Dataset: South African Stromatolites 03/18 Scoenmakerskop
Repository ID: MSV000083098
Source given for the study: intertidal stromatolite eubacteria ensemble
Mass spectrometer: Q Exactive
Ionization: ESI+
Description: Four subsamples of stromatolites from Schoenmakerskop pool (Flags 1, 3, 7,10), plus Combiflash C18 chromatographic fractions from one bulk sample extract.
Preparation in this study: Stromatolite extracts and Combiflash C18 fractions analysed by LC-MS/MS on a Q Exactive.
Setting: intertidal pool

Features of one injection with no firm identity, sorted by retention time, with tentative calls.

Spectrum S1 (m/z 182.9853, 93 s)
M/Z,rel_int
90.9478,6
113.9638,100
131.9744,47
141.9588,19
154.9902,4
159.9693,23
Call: Likely inorganic or metal-containing ion.

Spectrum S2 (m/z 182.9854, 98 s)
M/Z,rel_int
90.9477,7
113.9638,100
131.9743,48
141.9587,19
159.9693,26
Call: Likely inorganic or metal-containing ion.

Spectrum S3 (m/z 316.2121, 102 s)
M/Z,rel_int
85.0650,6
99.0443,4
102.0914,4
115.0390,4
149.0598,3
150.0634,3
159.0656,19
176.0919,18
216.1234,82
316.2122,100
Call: Tentatively COC(=O)CCC(=O)OCCN1C(C)(C)CC(O)CC1(C)C (C16H29NO5, [M+H]+).
Assigned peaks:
  m/z 316.2122 C16H30NO5+ (precursor)
  m/z 216.1234 C10H18NO4+
  m/z 176.0919 C7H14NO4+
  m/z 159.0656 C7H11O4+
  m/z 149.0598 C9H9O2+
  m/z 115.0390 C5H7O3+
  m/z 102.0914 C5H12NO+
  m/z 99.0443 C5H7O2+
  m/z 85.0650 C5H9O+
Candidates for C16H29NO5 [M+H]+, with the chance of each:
  COC(=O)CCC(=O)OCCN1C(C)(C)CC(O)CC1(C)C, p=65%
  C=C(CC(=O)OC)OOCCN1C(C)(C)CC(O)CC1(C)C, p=6%
  COC(=O)CCC(=O)OCCN1C(C)(C)CCC(O)C1(C)C, p=3%
  not listed, p=26%

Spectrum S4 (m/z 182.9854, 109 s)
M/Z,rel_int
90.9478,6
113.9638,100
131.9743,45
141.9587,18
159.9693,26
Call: Likely inorganic or metal-containing ion.

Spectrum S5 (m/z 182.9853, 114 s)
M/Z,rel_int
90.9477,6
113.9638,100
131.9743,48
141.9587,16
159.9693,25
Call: Likely inorganic or metal-containing ion.

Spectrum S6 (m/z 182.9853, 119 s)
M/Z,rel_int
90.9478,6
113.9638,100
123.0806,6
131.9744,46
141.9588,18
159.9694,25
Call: Likely inorganic or metal-containing ion.

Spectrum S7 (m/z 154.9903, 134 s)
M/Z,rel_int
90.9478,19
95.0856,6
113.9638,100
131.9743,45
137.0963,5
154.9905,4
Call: Reads as iron adduct ion (FeC4H7N2O+).

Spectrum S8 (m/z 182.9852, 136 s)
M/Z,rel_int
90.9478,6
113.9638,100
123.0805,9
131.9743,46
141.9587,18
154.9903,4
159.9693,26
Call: Likely inorganic or metal-containing ion.

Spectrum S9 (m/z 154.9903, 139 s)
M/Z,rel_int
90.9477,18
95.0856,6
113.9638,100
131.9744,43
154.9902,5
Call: Reads as iron adduct ion (FeC4H7N2O+).

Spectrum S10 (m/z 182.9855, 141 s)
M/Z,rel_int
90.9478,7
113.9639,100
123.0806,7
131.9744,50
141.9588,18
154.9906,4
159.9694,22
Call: Likely inorganic or metal-containing ion.

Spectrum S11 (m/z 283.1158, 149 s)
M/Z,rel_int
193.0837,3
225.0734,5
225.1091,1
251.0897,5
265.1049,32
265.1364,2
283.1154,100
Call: Ion C12H20NaO6+, likely [M+Na]+ of C12H20O6; structure open.
Assigned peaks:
  m/z 283.1154 C12H20NaO6+ (precursor)
  m/z 265.1049 C12H18NaO5+
  m/z 251.0897 C11H16NaO5+
  m/z 225.1091 C10H18NaO4+
  m/z 225.0734 C9H14NaO5+
  m/z 193.0837 C9H14NaO3+

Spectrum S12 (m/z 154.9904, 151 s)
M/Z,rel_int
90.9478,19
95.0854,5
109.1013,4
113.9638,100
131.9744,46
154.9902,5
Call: Reads as iron adduct ion (FeC4H7N2O+).

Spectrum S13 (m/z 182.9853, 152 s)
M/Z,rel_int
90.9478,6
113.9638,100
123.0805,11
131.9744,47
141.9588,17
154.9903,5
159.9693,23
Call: Likely inorganic or metal-containing ion.

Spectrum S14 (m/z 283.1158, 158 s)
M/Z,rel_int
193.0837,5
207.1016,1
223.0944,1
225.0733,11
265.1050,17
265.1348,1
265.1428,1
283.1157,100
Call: Ion C12H20NaO6+, likely [M+Na]+ of C12H20O6; structure open.
Assigned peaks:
  m/z 283.1157 C12H20NaO6+ (precursor)
  m/z 265.1050 C12H18NaO5+
  m/z 225.0733 C9H14NaO5+
  m/z 223.0944 C10H16NaO4+
  m/z 207.1016 C12H15O3+
  m/z 193.0837 C9H14NaO3+

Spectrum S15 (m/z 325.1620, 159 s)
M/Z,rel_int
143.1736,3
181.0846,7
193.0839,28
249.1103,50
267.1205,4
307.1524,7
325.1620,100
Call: Best ion formula, uncertain: C15H26NaO6+.
Assigned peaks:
  m/z 325.1620 C15H26NaO6+ (precursor)
  m/z 307.1524 C15H24NaO5+
  m/z 267.1205 C12H20NaO5+
  m/z 249.1103 C12H18NaO4+
  m/z 193.0839 C9H14NaO3+
  m/z 181.0846 C8H14NaO3+
Candidates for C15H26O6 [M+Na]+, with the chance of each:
  CC1(C)OC23C(O)C1C(O)C(O)C2(C)C(O)CCC3(C)O, p=13%
  CC1(C)OC(CCC2OC2CO)C(CCC2OC2CO)O1, p=5%
  CC1(C)OCC(CC2CCCC(CC(O)CC(=O)O)O2)O1, p=3%
  not listed, p=79%

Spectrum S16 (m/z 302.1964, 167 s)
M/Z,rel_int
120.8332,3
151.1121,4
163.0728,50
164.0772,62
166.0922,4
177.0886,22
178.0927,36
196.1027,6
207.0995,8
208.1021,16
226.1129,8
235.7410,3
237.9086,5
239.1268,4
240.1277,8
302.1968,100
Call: The ion is C15H28NO5+. A better scan would help confirm this. Some main peaks are unassigned, so the spectrum may be mixed.

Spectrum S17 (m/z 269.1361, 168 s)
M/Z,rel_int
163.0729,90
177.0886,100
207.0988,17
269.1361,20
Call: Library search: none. Formula candidates: C12H22NaO5+ 0.20.

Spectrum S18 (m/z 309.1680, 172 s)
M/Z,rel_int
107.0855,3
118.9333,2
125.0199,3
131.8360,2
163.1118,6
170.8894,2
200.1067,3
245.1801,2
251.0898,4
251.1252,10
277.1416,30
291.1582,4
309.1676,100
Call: Best ion formula, uncertain: C15H26NaO5+.
Assigned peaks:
  m/z 309.1676 C15H26NaO5+ (precursor)
  m/z 291.1582 C15H24NaO4+
  m/z 277.1416 C14H22NaO4+
  m/z 251.1252 C12H20NaO4+
  m/z 251.0898 C11H16NaO5+
  m/z 163.1118 C11H15O+
  m/z 107.0855 C8H11+

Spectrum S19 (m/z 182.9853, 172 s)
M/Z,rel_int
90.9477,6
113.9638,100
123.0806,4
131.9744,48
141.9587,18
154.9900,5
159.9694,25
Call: Likely inorganic or metal-containing ion.
